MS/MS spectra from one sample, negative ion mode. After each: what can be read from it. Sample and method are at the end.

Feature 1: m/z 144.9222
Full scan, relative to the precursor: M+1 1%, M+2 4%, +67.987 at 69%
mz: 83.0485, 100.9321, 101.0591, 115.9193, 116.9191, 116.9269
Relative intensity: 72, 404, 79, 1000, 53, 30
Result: Likely inorganic or metal-containing ion. RT 35.0 min. Collision energy 21.5.

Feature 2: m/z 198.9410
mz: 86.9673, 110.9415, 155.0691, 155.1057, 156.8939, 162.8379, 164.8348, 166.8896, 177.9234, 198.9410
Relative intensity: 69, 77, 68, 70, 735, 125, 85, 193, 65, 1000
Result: Likely inorganic or metal-containing ion. RT 34.8 min. Collision energy 21.5.

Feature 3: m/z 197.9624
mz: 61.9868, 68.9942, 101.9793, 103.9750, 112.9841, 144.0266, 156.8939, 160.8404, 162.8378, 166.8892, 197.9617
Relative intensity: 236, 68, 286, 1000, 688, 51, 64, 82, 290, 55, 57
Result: Likely inorganic or metal-containing ion. RT 34.8 min. Collision energy 21.5.

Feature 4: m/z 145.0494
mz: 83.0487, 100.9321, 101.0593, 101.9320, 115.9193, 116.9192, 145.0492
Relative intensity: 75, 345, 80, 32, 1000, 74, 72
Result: Likely inorganic or metal-containing ion. The spectrum may be mixed. RT 34.9 min. Collision energy 21.5.

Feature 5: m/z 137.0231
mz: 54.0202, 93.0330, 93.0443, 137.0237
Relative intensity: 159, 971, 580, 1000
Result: Likely inorganic or metal-containing ion. This scan alone may not settle the call. The spectrum may be mixed. RT 34.8 min. Collision energy 21.5.

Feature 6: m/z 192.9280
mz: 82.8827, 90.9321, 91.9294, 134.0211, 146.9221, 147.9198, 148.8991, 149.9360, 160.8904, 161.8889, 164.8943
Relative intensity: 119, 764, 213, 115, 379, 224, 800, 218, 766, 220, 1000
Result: Likely inorganic or metal-containing ion. The spectrum may be mixed. RT 34.9 min. Collision energy 21.5.

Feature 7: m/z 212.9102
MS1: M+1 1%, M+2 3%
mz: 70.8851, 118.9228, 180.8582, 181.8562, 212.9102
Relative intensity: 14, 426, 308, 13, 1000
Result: Likely inorganic or metal-containing ion. RT 35.0 min. Collision energy 21.5.

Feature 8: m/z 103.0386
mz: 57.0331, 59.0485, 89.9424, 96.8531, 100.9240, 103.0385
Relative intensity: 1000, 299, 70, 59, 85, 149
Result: Mass differences fit CO2 to 59.0485, CH2O2 to 57.0331. RT 34.9 min. Collision energy 21.5.

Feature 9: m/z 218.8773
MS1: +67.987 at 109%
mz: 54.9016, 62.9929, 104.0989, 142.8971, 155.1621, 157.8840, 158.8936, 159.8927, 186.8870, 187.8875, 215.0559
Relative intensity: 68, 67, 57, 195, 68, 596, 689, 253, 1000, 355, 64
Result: Likely inorganic or metal-containing ion. RT 34.8 min. Collision energy 21.5.

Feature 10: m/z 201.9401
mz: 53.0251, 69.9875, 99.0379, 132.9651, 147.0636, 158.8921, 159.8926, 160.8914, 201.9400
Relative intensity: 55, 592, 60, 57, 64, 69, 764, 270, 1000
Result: Likely inorganic or metal-containing ion. RT 35.0 min. Collision energy 21.5.

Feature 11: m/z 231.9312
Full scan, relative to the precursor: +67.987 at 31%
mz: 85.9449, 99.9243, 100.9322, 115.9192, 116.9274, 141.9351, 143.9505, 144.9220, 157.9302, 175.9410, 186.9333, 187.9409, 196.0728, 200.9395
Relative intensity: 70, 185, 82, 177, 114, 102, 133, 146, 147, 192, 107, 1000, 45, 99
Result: Likely inorganic or metal-containing ion. RT 34.9 min. Collision energy 21.5.

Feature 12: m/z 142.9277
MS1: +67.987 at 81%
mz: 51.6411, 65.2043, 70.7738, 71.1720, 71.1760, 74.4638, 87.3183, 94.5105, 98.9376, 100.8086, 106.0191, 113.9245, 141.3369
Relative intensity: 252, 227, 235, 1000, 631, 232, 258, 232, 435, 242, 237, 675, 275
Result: Likely inorganic or metal-containing ion. This scan alone may not settle the call. RT 34.8 min. Collision energy 21.5.

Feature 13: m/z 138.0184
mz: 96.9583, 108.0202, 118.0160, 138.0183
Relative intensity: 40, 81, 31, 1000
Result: Likely inorganic or metal-containing ion. This scan alone may not settle the call. RT 34.8 min. Collision energy 21.5.

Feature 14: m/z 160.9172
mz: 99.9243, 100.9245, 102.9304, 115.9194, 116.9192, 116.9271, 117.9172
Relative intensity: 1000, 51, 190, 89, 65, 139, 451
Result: Likely inorganic or metal-containing ion. The spectrum may be mixed. RT 34.8 min. Collision energy 21.5.

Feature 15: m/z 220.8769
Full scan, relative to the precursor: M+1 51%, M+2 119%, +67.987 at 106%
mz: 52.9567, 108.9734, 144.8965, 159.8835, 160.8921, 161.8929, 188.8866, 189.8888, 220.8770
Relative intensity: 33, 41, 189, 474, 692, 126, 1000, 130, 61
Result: Likely inorganic or metal-containing ion. RT 34.9 min. Collision energy 21.5.

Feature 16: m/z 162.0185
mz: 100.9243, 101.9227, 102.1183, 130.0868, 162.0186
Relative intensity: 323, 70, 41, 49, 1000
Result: Likely inorganic or metal-containing ion. RT 34.9 min. Collision energy 21.5.

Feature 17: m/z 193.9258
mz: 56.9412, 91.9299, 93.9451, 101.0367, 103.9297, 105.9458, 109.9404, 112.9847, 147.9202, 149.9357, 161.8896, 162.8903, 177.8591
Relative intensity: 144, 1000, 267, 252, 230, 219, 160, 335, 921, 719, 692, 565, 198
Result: Likely inorganic or metal-containing ion. The spectrum may be mixed. RT 34.9 min. Collision energy 21.5.

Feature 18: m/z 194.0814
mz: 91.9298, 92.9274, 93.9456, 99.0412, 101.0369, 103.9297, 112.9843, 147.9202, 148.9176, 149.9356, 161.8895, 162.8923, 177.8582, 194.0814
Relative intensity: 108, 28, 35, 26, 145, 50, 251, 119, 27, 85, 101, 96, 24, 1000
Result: Likely inorganic or metal-containing ion. This scan alone may not settle the call. The spectrum may be mixed. RT 34.9 min. Collision energy 21.5.

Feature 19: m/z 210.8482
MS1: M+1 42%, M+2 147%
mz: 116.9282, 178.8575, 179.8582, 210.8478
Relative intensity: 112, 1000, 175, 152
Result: Likely inorganic or metal-containing ion. RT 34.8 min. Collision energy 21.5.

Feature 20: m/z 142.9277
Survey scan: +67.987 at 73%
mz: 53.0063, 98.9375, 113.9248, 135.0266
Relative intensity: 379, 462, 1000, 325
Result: Likely inorganic or metal-containing ion. This scan alone may not settle the call. RT 35.0 min. Collision energy 21.5.

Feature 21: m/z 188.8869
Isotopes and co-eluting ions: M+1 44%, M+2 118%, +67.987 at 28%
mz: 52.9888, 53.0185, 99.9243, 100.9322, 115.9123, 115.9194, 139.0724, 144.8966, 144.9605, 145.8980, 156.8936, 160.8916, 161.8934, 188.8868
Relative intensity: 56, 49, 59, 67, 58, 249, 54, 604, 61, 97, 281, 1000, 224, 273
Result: Likely inorganic or metal-containing ion. RT 34.9 min. Collision energy 21.5.

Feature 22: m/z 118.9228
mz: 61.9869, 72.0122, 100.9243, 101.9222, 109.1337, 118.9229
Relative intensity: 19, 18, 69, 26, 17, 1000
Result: Likely inorganic or metal-containing ion. The spectrum may be mixed. RT 35.0 min. Collision energy 21.5.

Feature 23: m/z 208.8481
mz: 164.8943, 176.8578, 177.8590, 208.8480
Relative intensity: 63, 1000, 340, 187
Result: Likely inorganic or metal-containing ion. RT 34.9 min. Collision energy 21.5.

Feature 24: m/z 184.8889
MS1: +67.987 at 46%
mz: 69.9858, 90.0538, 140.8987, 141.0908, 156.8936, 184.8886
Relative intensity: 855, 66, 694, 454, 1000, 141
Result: Likely inorganic or metal-containing ion. RT 34.8 min. Collision energy 21.5.

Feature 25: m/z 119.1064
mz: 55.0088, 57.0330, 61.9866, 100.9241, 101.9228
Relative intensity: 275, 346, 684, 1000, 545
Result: Likely inorganic or metal-containing ion. This scan alone may not settle the call. The spectrum may be mixed. RT 34.9 min. Collision energy 21.5.

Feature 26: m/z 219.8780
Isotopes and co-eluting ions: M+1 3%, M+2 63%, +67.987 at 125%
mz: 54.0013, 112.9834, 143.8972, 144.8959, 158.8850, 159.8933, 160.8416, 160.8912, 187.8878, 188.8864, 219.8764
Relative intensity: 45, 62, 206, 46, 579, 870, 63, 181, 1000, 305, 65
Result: Likely inorganic or metal-containing ion. RT 35.0 min. Collision energy 21.5.

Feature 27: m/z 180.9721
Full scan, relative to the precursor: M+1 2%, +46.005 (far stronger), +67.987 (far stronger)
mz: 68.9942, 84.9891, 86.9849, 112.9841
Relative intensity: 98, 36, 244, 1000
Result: Likely inorganic or metal-containing ion. RT 35.0 min. Collision energy 21.5.

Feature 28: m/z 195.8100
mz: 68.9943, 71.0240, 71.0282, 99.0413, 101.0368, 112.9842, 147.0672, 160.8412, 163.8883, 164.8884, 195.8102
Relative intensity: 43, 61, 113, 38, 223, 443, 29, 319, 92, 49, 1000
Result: Likely inorganic or metal-containing ion. RT 34.9 min. Collision energy 21.5.

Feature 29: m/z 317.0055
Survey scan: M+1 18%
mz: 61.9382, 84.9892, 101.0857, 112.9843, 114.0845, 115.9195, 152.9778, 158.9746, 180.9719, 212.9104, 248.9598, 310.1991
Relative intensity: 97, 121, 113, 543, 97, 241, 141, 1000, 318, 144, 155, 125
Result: Likely inorganic or metal-containing ion. RT 35.0 min. Collision energy 21.5.

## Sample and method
Organism: Solanum lycopersicum
Instrument: Thermo Q Exactive Plus Orbitrap
Preparation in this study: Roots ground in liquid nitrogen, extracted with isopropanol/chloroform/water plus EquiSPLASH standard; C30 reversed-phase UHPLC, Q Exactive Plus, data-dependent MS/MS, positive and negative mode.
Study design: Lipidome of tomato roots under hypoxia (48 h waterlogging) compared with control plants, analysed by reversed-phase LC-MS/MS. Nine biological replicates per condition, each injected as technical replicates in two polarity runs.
Treatment: control (no waterlogging)
Material: roots
Method: C30 reversed phase, negative mode
Extract: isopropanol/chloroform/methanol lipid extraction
Strain: Moneymaker
Dataset: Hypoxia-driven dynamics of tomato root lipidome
